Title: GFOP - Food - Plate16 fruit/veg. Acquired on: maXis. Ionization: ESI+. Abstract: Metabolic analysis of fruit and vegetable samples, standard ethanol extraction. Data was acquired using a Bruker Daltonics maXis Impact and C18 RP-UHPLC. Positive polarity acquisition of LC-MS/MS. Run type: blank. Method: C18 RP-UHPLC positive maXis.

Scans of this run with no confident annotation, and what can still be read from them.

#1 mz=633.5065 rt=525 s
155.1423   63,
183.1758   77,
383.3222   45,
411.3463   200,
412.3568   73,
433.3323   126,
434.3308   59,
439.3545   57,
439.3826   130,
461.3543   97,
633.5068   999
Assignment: Tentative composition C37H70NaO6+. A better scan would help confirm this.

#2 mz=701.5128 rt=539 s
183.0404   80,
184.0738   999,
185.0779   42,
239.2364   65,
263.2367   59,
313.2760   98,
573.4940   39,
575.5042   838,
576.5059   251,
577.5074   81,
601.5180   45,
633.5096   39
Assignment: Tentative formulas, best first: C38H73N2O7S+ 0.12.

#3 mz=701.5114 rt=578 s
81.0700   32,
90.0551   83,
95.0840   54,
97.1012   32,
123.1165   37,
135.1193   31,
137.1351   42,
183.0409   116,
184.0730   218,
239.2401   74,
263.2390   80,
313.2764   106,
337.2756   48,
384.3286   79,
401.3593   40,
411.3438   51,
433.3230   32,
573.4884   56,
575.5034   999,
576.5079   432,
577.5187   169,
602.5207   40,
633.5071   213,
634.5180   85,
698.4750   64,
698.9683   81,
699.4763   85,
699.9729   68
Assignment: [M+H]+ of C39H73O8P; a weak lead is CCCCCC=CCC=CCCCCCCCC(=O)OCC(COP(=O)(O)OCC)OC(=O)CCCCCCCCCCCCCCC or something close to it. Class: Glycerophospholipids. Estimated probability 0.52.
Possible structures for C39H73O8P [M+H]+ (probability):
  1-palmitoyl-2-linoleoyl-glycero-3-phosphoethanol, CCCCCC=CCC=CCCCCCCCC(=O)OC(COC(=O)CCCCCCCCCCCCCCC)COP(=O)(O)OCC (0.30)
  CCCCCC=CCC=CCCCCCCCC(=O)OCC(COP(=O)(O)OCC)OC(=O)CCCCCCCCCCCCCCC (0.14)
  CCCCCC=CCC=CCCCCCCCC(=O)OC(COC(=O)C(C)CCCCCCCCCCCCC)COP(=O)(O)OCC (0.06)
  CCCCCCCC=CCCCCCCCC(=O)OCC(COP(=O)(O)OCC)OC(=O)CCCCCCCC=CCCCCCCC (0.04)
  CCCCCC=CCCCCCCCC(=O)OCC(COP(=O)(O)OCC)OC(=O)CCCCCCCC=CCCCCCCCCC (0.03)
  something else (0.43)
Fragment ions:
  183.0409 C5H12O5P+
  184.0730 C9H12O4+•
  573.4884 C37H65O4+ (loss of C2H9O4P)
  575.5034 C37H67O4+ (loss of C2H7O4P)
  577.5187 C37H69O4+ (loss of C2H5O4P)

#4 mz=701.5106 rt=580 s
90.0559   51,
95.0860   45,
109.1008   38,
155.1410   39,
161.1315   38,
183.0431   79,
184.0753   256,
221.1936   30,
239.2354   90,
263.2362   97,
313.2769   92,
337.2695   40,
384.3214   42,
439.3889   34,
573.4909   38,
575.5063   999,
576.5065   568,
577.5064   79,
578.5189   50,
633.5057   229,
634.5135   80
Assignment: Tentative composition C39H74O8P+. A better scan would help confirm this.

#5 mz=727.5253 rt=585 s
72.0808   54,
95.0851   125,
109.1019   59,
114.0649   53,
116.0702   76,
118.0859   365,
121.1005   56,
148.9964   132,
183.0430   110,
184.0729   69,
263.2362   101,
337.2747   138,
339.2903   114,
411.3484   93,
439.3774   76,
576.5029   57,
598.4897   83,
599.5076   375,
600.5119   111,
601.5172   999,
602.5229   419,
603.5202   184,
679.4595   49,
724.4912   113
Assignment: [M+H]+ of C41H75O8P; a weak lead is CCCCCC=CCC=CCCCCCCCC(=O)OC(COC(=O)CCCCCCCC=CCCCCCCCC)COP(=O)(O)OCC or something close to it.

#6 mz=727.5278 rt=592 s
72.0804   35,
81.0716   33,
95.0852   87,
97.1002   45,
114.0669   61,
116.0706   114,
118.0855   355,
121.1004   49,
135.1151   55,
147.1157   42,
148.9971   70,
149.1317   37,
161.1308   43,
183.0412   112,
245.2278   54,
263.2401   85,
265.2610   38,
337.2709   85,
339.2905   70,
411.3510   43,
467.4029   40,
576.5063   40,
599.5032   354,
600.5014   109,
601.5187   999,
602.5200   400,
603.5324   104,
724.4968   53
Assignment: [M+H]+ of C41H75O8P; a weak lead is CCCCCCC=CCC=CCCCCCCCC(=O)OC(COC(=O)CCCCCCCC=CCCCCCCC)COP(=O)(O)OCC or something close to it. Estimated probability 0.51.
Possible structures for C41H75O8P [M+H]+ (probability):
  CCCCCC=CCC=CCCCCCCCC(=O)OC(COC(=O)CCCCCCCC=CCCCCCCCC)COP(=O)(O)OCC (0.20)
  CCCCCC=CCC=CCCCCCCCCCC(=O)OC(COC(=O)CCCCCCCC=CCCCCCC)COP(=O)(O)OCC (0.05)
  CCCCCCC=CCC=CCCCCCCCC(=O)OC(COC(=O)CCCCCCCC=CCCCCCCC)COP(=O)(O)OCC (0.03)
  something else (0.72)
Fragment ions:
  95.0852 C7H11+
  97.1002 C7H13+
  121.1004 C9H13+
  183.0412 C5H12O5P+
  339.2905 C21H39O3+
  599.5032 C39H67O4+ (loss of C2H9O4P)
  601.5187 C39H69O4+ (loss of C2H7O4P)
  603.5324 C39H71O4+ (loss of C2H5O4P)

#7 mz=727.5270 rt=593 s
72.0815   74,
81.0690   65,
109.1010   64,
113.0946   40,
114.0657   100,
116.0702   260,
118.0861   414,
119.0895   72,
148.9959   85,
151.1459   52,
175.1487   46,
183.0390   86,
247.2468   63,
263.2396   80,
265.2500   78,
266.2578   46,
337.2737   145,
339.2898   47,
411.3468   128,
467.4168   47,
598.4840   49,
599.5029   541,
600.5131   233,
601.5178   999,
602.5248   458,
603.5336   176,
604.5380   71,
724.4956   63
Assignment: [M+H]+ of C41H75O8P; a weak lead is CCCCCCC=CCC=CCCCCCCCC(=O)OC(COC(=O)CCCCCCCC=CCCCCCCC)COP(=O)(O)OCC or something close to it. Estimated probability 0.51.
Possible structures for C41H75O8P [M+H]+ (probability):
  CCCCCC=CCC=CCCCCCCCC(=O)OC(COC(=O)CCCCCCCC=CCCCCCCCC)COP(=O)(O)OCC (0.20)
  CCCCCC=CCC=CCCCCCCCCCC(=O)OC(COC(=O)CCCCCCCC=CCCCCCC)COP(=O)(O)OCC (0.05)
  CCCCCCC=CCC=CCCCCCCCC(=O)OC(COC(=O)CCCCCCCC=CCCCCCCC)COP(=O)(O)OCC (0.03)
  something else (0.72)
Fragment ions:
  81.0690 C6H9+
  109.1010 C8H13+
  175.1487 C13H19+
  337.2737 C21H37O3+
  339.2898 C21H39O3+
  411.3468 C25H47O4+
  599.5029 C39H67O4+ (loss of C2H9O4P)
  600.5131 C39H68O4+•
  601.5178 C39H69O4+ (loss of C2H7O4P)
  602.5248 C39H70O4+•
  603.5336 C39H71O4+ (loss of C2H5O4P)

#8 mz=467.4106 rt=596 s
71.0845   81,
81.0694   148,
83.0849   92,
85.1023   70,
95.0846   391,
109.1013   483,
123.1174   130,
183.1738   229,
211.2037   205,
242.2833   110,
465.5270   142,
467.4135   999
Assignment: By mass alone: 123.1174 C9H15+, 109.1013 C8H13+, 95.0846 C7H11+, 83.0849 C6H11+, 81.0694 C6H9+. Tentative formulas, best first: C30H51N4+ 0.33.

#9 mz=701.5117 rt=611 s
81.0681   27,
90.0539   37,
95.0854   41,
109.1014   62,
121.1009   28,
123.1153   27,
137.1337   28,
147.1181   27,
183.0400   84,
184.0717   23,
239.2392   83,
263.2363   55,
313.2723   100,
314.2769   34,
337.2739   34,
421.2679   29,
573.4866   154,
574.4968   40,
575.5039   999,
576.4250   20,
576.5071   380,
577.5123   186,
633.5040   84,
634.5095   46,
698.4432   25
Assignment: [M+H]+ of C39H73O8P; a weak lead is 1-palmitoyl-2-linoleoyl-glycero-3-phosphoethanol, CCCCCC=CCC=CCCCCCCCC(=O)OC(COC(=O)CCCCCCCCCCCCCCC)COP(=O)(O)OCC or something close to it. Estimated probability 0.55.
Possible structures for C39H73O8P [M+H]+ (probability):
  1-palmitoyl-2-linoleoyl-glycero-3-phosphoethanol, CCCCCC=CCC=CCCCCCCCC(=O)OC(COC(=O)CCCCCCCCCCCCCCC)COP(=O)(O)OCC (0.55)
  CCCCCC=CCC=CCCCCCCCC(=O)OCC(COP(=O)(O)OCC)OC(=O)CCCCCCCCCCCCCCC (0.13)
  CCCCCC=CCC=CCCCCCCCC(=O)OC(COC(=O)C(C)CCCCCCCCCCCCC)COP(=O)(O)OCC (0.03)
  something else (0.29)
Fragment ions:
  95.0854 C7H11+
  109.1014 C8H13+
  263.2363 C18H31O+
  313.2723 C19H37O3+
  573.4866 C37H65O4+ (loss of C2H9O4P)
  575.5039 C37H67O4+ (loss of C2H7O4P)

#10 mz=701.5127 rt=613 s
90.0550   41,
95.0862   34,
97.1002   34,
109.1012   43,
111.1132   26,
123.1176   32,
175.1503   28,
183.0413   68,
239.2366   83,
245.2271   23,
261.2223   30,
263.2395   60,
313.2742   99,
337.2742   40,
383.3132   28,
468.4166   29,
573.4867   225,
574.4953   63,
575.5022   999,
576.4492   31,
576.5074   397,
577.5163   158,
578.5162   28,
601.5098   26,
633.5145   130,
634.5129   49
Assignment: [M+H]+ of C39H73O8P; a weak lead is 1-palmitoyl-2-linoleoyl-glycero-3-phosphoethanol, CCCCCC=CCC=CCCCCCCCC(=O)OC(COC(=O)CCCCCCCCCCCCCCC)COP(=O)(O)OCC or something close to it. Class: Glycerophospholipids. Estimated probability 0.54.
Possible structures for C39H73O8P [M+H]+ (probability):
  1-palmitoyl-2-linoleoyl-glycero-3-phosphoethanol, CCCCCC=CCC=CCCCCCCCC(=O)OC(COC(=O)CCCCCCCCCCCCCCC)COP(=O)(O)OCC (0.54)
  CCCCCC=CCC=CCCCCCCCC(=O)OCC(COP(=O)(O)OCC)OC(=O)CCCCCCCCCCCCCCC (0.13)
  CCCCCC=CCC=CCCCCCCCC(=O)OC(COC(=O)C(C)CCCCCCCCCCCCC)COP(=O)(O)OCC (0.03)
  something else (0.30)
Fragment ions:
  109.1012 C8H13+
  183.0413 C5H12O5P+
  239.2366 C16H31O+
  313.2742 C19H37O3+
  337.2742 C21H37O3+
  573.4867 C37H65O4+ (loss of C2H9O4P)
  575.5022 C37H67O4+ (loss of C2H7O4P)
  577.5163 C37H69O4+ (loss of C2H5O4P)

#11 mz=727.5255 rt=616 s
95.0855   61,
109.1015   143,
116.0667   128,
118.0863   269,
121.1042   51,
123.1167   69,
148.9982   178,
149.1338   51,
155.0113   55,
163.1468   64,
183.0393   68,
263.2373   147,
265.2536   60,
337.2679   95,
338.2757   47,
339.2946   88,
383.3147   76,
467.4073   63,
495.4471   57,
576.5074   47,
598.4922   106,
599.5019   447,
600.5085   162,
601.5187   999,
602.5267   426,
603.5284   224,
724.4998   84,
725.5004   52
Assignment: [M+H]+ of C41H75O8P; a weak lead is CCCCCCC=CCC=CCCCCCCCC(=O)OC(COC(=O)CCCCCCCC=CCCCCCCC)COP(=O)(O)OCC or something close to it. Estimated probability 0.51.
Possible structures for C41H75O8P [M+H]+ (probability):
  CCCCCC=CCC=CCCCCCCCC(=O)OC(COC(=O)CCCCCCCC=CCCCCCCCC)COP(=O)(O)OCC (0.20)
  CCCCCC=CCC=CCCCCCCCCCC(=O)OC(COC(=O)CCCCCCCC=CCCCCCC)COP(=O)(O)OCC (0.05)
  CCCCCCC=CCC=CCCCCCCCC(=O)OC(COC(=O)CCCCCCCC=CCCCCCCC)COP(=O)(O)OCC (0.03)
  something else (0.72)
Fragment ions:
  95.0855 C7H11+
  109.1015 C8H13+
  123.1167 C9H15+
  263.2373 C18H31O+
  265.2536 C18H33O+
  383.3147 C23H43O4+
  467.4073 C29H55O4+
  598.4922 C39H66O4+•
  599.5019 C39H67O4+ (loss of C2H9O4P)
  600.5085 C39H68O4+•
  601.5187 C39H69O4+ (loss of C2H7O4P)
  602.5267 C39H70O4+•

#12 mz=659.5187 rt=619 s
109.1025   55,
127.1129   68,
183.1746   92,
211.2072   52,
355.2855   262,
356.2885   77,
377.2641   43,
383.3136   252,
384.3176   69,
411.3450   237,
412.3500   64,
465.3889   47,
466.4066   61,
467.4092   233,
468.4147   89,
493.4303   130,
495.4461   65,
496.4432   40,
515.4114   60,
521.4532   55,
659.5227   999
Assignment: Likely formula C39H72O6 ([M+Na]+, ion C39H72NaO6+). A better scan would help confirm this. Estimated probability 0.78.
Fragment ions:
  183.1746 C12H23O+
  355.2855 C21H39O4+
  377.2641 C21H38NaO4+
  465.3889 C27H54NaO4+ (loss of C12H18O2)
  659.5227 precursor

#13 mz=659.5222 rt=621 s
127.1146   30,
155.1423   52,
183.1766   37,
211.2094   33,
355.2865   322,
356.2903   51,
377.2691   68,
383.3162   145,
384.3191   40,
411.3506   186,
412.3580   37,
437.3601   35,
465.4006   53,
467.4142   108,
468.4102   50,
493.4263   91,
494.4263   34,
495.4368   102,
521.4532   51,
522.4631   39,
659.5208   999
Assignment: Composition C39H72NaO6+; not identified further. A better scan would help confirm this.

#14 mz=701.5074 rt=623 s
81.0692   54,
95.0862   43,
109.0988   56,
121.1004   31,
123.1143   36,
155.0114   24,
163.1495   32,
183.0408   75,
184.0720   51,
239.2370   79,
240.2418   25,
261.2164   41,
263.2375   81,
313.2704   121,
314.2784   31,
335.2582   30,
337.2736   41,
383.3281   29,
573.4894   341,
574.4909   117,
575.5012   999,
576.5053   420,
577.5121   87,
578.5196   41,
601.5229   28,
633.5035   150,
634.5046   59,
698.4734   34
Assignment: [M+H]+ of C39H73O8P; a weak lead is 1-palmitoyl-2-linoleoyl-glycero-3-phosphoethanol, CCCCCC=CCC=CCCCCCCCC(=O)OC(COC(=O)CCCCCCCCCCCCCCC)COP(=O)(O)OCC or something close to it. Class: Glycerophospholipids. Estimated probability 0.54.
Possible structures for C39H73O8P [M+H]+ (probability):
  1-palmitoyl-2-linoleoyl-glycero-3-phosphoethanol, CCCCCC=CCC=CCCCCCCCC(=O)OC(COC(=O)CCCCCCCCCCCCCCC)COP(=O)(O)OCC (0.54)
  CCCCCC=CCC=CCCCCCCCC(=O)OCC(COP(=O)(O)OCC)OC(=O)CCCCCCCCCCCCCCC (0.13)
  CCCCCC=CCC=CCCCCCCCC(=O)OC(COC(=O)C(C)CCCCCCCCCCCCC)COP(=O)(O)OCC (0.03)
  something else (0.30)
Fragment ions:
  81.0692 C6H9+
  95.0862 C7H11+
  183.0408 C5H12O5P+
  239.2370 C16H31O+
  263.2375 C18H31O+
  337.2736 C21H37O3+
  573.4894 C37H65O4+ (loss of C2H9O4P)
  575.5012 C37H67O4+ (loss of C2H7O4P)

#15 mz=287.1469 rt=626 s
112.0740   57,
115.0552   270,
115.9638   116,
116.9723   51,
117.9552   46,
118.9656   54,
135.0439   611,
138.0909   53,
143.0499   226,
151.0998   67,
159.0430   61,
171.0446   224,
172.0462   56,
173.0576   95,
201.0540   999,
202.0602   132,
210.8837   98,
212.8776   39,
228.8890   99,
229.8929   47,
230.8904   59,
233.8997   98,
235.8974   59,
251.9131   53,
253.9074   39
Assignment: Composition C17H20NO3+; not identified further. The selected precursor is its M+1 isotope peak. Estimated probability 0.94.

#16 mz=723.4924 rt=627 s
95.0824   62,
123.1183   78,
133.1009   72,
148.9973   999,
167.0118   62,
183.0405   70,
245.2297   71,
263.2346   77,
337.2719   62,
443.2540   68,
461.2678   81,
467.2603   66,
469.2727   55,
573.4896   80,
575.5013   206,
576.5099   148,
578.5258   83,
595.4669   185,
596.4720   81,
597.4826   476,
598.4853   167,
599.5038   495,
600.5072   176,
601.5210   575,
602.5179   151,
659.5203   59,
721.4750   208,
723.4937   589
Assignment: Composition C41H72O8P+; not identified further. A better scan would help confirm this.

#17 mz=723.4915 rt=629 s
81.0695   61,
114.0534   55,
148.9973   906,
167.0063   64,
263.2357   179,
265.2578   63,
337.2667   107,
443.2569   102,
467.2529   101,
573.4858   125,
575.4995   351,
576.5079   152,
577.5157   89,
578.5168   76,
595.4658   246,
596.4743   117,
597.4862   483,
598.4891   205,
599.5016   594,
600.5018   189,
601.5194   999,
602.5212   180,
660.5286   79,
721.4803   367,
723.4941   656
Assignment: Tentative composition C41H72O8P+. A better scan would help confirm this. Estimated probability 0.73.
Possible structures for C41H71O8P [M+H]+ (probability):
  CCC=CCC=CCC=CCCCCCCCC(=O)OC(COC(=O)CCCCCCCC=CCC=CCCCCC)COP(=O)(O)OCC (0.29)
  something else (0.71)
Fragment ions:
  81.0695 C6H9+
  263.2357 C18H31O+
  443.2569 C23H40O6P+
  467.2529 C25H40O6P+
  573.4858 C37H65O4+ (loss of C4H7O4P)
  576.5079 C37H68O4+•
  577.5157 C37H69O4+ (loss of C4H3O4P)
  599.5016 C39H67O4+ (loss of C2H5O4P)
  601.5194 C39H69O4+ (loss of C2H3O4P)
  723.4941 precursor

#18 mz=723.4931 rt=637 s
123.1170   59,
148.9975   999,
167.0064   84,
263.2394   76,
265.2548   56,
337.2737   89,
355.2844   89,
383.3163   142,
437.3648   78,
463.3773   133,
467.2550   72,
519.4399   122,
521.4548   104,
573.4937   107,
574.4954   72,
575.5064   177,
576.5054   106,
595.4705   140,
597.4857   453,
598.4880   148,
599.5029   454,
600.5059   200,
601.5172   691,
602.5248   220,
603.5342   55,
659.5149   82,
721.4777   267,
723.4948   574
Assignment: [M+Na]+ of C39H73O8P; a weak lead is CCCCCC=CCC=CCCCCCCCC(=O)OCC(COP(=O)(O)OCC)OC(=O)CCCCCCCCCCCCCCC or something close to it. Another ion of the same compound would help confirm this. Estimated probability 0.52.
Fragment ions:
  123.1170 C9H15+
  148.9975 C2H7NaO4P+
  337.2737 C21H37O3+
  355.2844 C21H39O4+
  383.3163 C23H43O4+
  467.2550 C23H41NaO6P+
  599.5029 C37H68NaO4+ (loss of C2H5O4P)
  601.5172 C37H70NaO4+ (loss of C2H3O4P)
  603.5342 C37H72NaO4+ (loss of C2HO4P)
  723.4948 precursor

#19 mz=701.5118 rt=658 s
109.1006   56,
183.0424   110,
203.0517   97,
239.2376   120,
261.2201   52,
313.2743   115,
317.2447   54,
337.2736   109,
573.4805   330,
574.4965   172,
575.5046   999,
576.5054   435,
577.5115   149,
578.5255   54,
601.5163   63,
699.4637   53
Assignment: [M+H]+ of C39H73O8P; a weak lead is 1-palmitoyl-2-linoleoyl-glycero-3-phosphoethanol, CCCCCC=CCC=CCCCCCCCC(=O)OC(COC(=O)CCCCCCCCCCCCCCC)COP(=O)(O)OCC or something close to it. Estimated probability 0.54.
Possible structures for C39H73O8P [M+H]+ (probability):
  1-palmitoyl-2-linoleoyl-glycero-3-phosphoethanol, CCCCCC=CCC=CCCCCCCCC(=O)OC(COC(=O)CCCCCCCCCCCCCCC)COP(=O)(O)OCC (0.54)
  CCCCCC=CCC=CCCCCCCCC(=O)OCC(COP(=O)(O)OCC)OC(=O)CCCCCCCCCCCCCCC (0.13)
  CCCCCC=CCC=CCCCCCCCC(=O)OC(COC(=O)C(C)CCCCCCCCCCCCC)COP(=O)(O)OCC (0.03)
  something else (0.30)
Fragment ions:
  109.1006 C8H13+
  183.0424 C5H12O5P+
  239.2376 C16H31O+
  261.2201 C18H29O+
  313.2743 C19H37O3+
  337.2736 C21H37O3+
  574.4965 C37H66O4+•
  575.5046 C37H67O4+ (loss of C2H7O4P)
  601.5163 C39H69O4+ (loss of H5O4P)
